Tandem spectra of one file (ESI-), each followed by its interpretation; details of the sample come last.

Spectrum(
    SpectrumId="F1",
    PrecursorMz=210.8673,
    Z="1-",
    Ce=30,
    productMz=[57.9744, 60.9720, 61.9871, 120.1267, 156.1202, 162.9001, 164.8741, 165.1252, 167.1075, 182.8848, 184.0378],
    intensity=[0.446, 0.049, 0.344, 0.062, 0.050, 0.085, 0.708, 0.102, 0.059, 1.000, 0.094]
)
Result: Reads as inorganic or metal-containing ion. Confidence 0.80. Elutes at 7.8 min.

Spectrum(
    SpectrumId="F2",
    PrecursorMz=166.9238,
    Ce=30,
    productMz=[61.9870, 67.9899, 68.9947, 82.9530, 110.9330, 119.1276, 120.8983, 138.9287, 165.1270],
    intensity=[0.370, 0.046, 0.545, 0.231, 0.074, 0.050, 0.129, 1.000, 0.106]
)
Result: Reads as inorganic or metal-containing ion. Confidence 0.80. Elutes at 7.8 min.

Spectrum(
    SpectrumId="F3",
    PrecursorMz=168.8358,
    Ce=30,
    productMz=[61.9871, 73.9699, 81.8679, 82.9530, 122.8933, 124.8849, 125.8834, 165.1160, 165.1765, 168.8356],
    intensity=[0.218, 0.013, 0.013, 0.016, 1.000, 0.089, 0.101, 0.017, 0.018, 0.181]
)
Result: Reads as inorganic or metal-containing ion. Confidence 0.80. The spectrum may be mixed. Elutes at 7.7 min.

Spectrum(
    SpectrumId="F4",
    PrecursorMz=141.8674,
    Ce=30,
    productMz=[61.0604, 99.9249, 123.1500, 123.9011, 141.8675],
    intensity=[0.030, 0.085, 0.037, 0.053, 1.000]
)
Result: Reads as inorganic or metal-containing ion. A better scan would help confirm this. Confidence 0.78. Elutes at 7.8 min.

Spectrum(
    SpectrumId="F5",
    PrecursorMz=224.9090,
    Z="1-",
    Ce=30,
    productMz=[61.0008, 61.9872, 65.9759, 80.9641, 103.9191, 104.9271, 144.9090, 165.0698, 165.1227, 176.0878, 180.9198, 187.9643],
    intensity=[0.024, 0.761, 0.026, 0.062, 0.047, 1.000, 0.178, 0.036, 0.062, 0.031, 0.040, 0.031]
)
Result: Reads as inorganic or metal-containing ion. Confidence 0.80. Elutes at 7.8 min.

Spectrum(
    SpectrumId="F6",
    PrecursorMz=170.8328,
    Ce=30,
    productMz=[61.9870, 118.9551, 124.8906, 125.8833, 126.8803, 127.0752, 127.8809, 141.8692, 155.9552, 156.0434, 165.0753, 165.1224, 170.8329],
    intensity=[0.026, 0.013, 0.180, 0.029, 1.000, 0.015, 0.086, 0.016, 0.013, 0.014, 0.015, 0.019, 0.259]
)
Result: Reads as inorganic or metal-containing ion. Confidence 0.80. The spectrum may be mixed. Elutes at 7.8 min.

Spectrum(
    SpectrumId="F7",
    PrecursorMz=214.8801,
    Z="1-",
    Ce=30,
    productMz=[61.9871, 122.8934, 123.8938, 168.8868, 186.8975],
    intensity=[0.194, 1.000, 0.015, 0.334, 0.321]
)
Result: Reads as inorganic or metal-containing ion. Confidence 0.80. Elutes at 7.8 min.

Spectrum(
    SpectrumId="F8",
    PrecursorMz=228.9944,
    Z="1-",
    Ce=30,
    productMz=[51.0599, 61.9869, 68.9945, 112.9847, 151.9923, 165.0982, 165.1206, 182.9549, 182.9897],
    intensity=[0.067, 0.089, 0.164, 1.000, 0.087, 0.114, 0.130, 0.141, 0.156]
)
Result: Composition C4H3F6O4-; not identified further. Elutes at 7.8 min.

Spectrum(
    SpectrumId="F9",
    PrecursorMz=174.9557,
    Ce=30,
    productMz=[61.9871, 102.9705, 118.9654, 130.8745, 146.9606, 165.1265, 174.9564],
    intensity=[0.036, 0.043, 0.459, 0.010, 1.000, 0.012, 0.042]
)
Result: Reads as inorganic or metal-containing ion. Confidence 0.80. Elutes at 7.8 min.

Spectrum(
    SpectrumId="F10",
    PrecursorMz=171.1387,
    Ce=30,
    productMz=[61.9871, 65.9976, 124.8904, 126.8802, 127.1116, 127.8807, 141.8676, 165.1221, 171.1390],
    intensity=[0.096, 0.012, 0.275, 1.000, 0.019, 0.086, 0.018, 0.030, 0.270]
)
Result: Ion C10H19O2-, likely [M-H]- of C10H20O2; structure open. Much of the strong signal is not assigned to this ion. The spectrum may be mixed. Elutes at 7.7 min.

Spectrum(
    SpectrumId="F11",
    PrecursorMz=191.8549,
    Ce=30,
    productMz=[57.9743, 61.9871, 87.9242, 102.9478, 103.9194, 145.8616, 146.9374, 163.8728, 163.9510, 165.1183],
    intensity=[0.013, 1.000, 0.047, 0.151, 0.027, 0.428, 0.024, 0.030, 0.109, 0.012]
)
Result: Reads as inorganic or metal-containing ion. Confidence 0.80. The spectrum may be mixed. Elutes at 7.8 min.

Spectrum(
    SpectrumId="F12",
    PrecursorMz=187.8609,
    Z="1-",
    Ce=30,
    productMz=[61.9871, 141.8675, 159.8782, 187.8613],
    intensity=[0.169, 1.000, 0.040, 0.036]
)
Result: Reads as inorganic or metal-containing ion. Confidence 0.80. Elutes at 7.7 min.

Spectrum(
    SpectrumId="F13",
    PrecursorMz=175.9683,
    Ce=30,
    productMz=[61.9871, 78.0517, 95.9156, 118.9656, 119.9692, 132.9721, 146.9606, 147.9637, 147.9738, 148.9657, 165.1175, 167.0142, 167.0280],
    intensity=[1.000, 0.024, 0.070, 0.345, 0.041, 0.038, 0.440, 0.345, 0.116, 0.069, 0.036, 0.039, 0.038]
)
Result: Reads as inorganic or metal-containing ion. A better scan would help confirm this. Confidence 0.78. The spectrum may be mixed. Elutes at 7.7 min.

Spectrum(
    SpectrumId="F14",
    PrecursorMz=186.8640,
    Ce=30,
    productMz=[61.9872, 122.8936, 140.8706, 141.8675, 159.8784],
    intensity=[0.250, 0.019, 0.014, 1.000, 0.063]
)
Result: Reads as inorganic or metal-containing ion. Confidence 0.80. Elutes at 7.7 min.

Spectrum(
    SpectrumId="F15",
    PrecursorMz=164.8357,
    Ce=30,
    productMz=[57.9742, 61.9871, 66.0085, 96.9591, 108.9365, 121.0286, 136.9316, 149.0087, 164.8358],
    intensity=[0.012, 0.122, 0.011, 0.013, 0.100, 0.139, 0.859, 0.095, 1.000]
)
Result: Reads as inorganic or metal-containing ion. Confidence 0.80. The spectrum may be mixed. Elutes at 7.8 min.

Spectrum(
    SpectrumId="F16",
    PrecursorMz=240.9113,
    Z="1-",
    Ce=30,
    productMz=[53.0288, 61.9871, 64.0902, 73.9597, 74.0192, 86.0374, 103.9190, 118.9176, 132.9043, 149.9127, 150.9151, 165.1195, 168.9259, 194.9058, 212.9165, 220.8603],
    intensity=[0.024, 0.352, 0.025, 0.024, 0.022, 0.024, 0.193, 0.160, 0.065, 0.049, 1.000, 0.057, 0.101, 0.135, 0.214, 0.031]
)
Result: Reads as inorganic or metal-containing ion. Confidence 0.80. Elutes at 7.8 min.

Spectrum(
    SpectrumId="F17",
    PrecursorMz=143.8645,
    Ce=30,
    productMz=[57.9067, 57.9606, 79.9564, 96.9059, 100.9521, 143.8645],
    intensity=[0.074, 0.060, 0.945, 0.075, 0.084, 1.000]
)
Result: Reads as inorganic or metal-containing ion. A better scan would help confirm this. Confidence 0.78. Elutes at 7.8 min.

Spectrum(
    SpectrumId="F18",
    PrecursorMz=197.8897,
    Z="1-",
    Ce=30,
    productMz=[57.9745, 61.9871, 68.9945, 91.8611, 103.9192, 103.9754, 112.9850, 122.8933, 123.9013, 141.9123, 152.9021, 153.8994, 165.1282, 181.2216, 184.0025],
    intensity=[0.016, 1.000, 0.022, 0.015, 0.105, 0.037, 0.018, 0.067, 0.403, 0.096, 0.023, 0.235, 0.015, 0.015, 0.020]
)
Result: Reads as inorganic or metal-containing ion. Confidence 0.80. Elutes at 7.8 min.

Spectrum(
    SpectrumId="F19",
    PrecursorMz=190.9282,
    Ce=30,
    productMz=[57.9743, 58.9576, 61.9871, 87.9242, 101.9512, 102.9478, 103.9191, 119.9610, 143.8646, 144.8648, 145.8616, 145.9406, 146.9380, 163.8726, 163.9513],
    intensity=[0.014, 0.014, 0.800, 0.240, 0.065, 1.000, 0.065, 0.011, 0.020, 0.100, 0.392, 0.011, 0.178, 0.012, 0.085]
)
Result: Reads as inorganic or metal-containing ion. Confidence 0.80. Elutes at 7.7 min.

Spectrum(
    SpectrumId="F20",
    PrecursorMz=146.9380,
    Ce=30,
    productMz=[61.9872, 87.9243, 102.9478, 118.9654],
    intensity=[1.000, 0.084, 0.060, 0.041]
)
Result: Reads as inorganic or metal-containing ion. A better scan would help confirm this. Confidence 0.74. The spectrum may be mixed. Elutes at 7.8 min.

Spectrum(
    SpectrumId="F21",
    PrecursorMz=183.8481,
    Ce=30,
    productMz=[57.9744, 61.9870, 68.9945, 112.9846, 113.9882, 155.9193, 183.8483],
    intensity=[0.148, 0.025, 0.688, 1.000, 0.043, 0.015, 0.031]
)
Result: Reads as inorganic or metal-containing ion. Confidence 0.80. Elutes at 7.7 min.

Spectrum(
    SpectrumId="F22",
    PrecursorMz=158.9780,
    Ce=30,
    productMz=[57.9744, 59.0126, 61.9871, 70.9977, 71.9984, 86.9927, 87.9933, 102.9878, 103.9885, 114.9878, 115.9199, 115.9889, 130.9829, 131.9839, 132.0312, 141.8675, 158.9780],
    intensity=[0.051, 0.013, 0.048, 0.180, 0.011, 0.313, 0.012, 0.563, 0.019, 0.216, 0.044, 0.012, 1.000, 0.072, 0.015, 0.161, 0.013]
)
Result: Mass differences fit CO to 130.9829, CO2 to 114.9878. Elutes at 7.8 min.

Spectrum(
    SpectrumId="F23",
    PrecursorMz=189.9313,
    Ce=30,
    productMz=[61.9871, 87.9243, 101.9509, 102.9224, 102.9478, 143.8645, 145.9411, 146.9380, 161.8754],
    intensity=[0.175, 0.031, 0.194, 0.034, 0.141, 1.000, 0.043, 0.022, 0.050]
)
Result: Reads as inorganic or metal-containing ion. Confidence 0.80. The spectrum may be mixed. Elutes at 7.8 min.

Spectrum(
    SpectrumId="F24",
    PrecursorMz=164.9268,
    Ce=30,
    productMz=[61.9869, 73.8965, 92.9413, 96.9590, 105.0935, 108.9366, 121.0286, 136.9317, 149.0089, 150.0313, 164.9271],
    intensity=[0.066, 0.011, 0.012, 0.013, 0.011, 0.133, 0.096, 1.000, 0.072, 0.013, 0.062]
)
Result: Reads as inorganic or metal-containing ion. Confidence 0.80. The spectrum may be mixed. Elutes at 7.8 min.

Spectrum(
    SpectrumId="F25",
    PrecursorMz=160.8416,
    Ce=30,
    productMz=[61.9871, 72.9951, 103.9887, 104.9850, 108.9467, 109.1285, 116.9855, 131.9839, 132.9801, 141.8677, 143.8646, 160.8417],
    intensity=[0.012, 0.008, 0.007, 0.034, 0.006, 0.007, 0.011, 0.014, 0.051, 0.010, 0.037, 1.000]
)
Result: Reads as inorganic or metal-containing ion. Confidence 0.80. Elutes at 7.7 min.

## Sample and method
Source: Homo sapiens
Instrument: Thermo Q Exactive Orbitrap
Preparation in this study: Cells detached with trypsin, extracted in 80% methanol, sonicated 30 min at 4 C, kept at -20 C for 1 h; supernatant analysed by reversed-phase UHPLC (HSS T3) ESI-MS/MS on Q Exactive, positive and negative mode.
Material: cultured cells
Method: negative mode, reversed phase
Strain: 5637 bladder cancer cell line
Time: 24 h
Sample: sample source: T24 cells
Project: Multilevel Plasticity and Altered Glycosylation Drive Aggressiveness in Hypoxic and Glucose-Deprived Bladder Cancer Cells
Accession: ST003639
